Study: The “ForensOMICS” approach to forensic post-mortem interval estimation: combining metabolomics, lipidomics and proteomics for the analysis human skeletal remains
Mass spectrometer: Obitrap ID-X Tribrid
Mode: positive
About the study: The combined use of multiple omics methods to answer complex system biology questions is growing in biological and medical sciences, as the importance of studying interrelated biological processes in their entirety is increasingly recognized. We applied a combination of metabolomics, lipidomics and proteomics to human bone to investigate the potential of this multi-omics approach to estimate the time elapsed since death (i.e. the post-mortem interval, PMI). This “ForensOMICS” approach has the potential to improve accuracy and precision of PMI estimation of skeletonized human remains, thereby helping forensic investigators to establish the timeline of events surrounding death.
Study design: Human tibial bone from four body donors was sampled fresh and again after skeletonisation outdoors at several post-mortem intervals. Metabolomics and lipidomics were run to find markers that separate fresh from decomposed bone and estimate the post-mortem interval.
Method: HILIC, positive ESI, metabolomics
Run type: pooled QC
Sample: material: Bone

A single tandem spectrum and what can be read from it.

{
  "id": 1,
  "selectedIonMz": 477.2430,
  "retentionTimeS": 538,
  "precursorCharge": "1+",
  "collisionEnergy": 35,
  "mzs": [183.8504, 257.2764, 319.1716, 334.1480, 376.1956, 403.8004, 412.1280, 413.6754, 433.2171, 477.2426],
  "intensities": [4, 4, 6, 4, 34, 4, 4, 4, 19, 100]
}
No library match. Formula candidates: C21H37N2O10+ 0.23.
